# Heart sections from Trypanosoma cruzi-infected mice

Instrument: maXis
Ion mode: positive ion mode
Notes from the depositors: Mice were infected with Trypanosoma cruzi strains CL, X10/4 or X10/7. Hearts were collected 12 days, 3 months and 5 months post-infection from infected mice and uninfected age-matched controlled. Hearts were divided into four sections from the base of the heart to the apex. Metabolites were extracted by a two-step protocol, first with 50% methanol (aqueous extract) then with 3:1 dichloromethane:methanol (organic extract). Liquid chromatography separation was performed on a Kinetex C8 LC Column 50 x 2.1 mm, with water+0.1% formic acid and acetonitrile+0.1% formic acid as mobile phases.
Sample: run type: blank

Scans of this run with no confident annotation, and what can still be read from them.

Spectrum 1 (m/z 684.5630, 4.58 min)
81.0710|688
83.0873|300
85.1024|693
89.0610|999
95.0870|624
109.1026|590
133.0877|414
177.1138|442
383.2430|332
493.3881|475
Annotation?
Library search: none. No formula scored well. Small ions: 109.1026 C8H13+, 95.0870 C7H11+, 89.0610 C4H9O2+, 85.1024 C6H13+, 81.0710 C6H9+.

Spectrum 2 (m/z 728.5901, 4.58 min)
81.0715|403 = C6H9+
85.1035|362
87.0442|384 = C4H7O2+
89.0616|999
133.0877|565
171.0157|835
172.0128|322
177.1139|337
363.2740|339 = C19H39O6+
728.5900|883 = precursor
What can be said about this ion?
Best ion formula, uncertain: C38H82NO11+.

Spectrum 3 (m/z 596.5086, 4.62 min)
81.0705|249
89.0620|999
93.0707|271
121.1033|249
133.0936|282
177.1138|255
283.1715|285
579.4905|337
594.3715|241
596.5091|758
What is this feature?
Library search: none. No formula scored well. Small ions: 93.0707 C7H9+, 81.0705 C6H9+.

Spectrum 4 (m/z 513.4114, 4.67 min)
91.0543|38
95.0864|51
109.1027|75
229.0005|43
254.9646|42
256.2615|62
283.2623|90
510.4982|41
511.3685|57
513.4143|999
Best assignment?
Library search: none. No formula scored well. Small ions: 109.1027 C8H13+, 95.0864 C7H11+.

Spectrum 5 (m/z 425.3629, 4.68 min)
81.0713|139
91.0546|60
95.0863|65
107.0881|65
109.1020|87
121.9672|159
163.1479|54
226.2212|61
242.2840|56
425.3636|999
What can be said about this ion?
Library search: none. No formula scored well. Small ions: 109.1020 C8H13+, 95.0863 C7H11+, 91.0546 C7H7+, 81.0713 C6H9+.

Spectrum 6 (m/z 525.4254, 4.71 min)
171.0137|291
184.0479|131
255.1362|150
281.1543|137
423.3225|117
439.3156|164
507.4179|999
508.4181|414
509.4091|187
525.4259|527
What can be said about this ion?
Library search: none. No formula scored well. Losses from the precursor: H2O to 507.4179.

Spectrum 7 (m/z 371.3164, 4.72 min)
83.0501|597 = C5H7O+
84.0542|44
101.0607|999 = C5H9O2+
102.0647|44
111.0454|309 = C6H7O2+
112.0471|65
129.0557|394 = C6H9O3+
147.0675|94
259.1891|53 = C14H27O4+ (C8H16 lost)
369.4293|160
Annotation?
[M+H]+ of C22H42O4; best candidate, uncertain: Di(2-ethylhexyl) adipate, CCCCC(CC)COC(=O)CCCCC(=O)OCC(CC)CCCC. Likely class: Fatty Acyls.
Ranked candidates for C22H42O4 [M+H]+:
- Di(2-ethylhexyl) adipate, CCCCC(CC)COC(=O)CCCCC(=O)OCC(CC)CCCC 51%
- Dioctyl adipate, CCCCCCCCOC(=O)CCCCC(=O)OCCCCCCCC 10%
- none of these 39%

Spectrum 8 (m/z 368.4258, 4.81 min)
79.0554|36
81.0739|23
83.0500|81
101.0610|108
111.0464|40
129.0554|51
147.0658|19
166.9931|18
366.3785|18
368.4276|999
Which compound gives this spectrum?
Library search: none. No formula scored well. Small ions: 101.0610 C5H9O2+, 79.0554 C6H7+.

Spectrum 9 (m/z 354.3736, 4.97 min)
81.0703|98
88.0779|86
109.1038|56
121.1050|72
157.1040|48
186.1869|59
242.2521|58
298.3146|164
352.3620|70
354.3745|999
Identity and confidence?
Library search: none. No formula scored well. Small ions: 81.0703 C6H9+.

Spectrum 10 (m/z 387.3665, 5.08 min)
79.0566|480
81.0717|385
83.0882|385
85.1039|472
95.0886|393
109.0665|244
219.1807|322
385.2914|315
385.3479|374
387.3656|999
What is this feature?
Best ion formula, uncertain: C27H47O+. This ion alone may not settle the call. Some main peaks are unassigned, so the spectrum may be mixed.

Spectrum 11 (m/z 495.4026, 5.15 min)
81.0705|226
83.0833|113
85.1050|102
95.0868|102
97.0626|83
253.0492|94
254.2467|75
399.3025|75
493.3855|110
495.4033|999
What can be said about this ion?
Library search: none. No formula scored well. Small ions: 95.0868 C7H11+, 81.0705 C6H9+.

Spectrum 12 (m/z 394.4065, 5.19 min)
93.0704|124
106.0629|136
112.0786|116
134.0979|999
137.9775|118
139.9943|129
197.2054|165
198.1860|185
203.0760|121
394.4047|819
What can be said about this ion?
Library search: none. Formula candidates: C26H52NO+, score 0.38. Small ions: 93.0704 C7H9+.

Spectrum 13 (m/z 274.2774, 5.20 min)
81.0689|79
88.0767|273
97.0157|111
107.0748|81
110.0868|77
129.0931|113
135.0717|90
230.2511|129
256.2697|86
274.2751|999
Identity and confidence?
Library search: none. No formula scored well. Small ions: 88.0767 C4H10NO+.

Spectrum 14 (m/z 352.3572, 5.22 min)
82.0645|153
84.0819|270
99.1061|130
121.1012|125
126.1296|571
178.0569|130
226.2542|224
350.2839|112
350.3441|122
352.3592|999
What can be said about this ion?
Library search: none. No formula scored well. Small ions: 84.0819 C5H10N+.

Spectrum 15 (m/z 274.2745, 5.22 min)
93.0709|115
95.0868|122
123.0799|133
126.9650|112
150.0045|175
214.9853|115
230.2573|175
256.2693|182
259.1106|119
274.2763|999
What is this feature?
Best ion formula, uncertain: C16H36NO2+. A better scan would help confirm this.
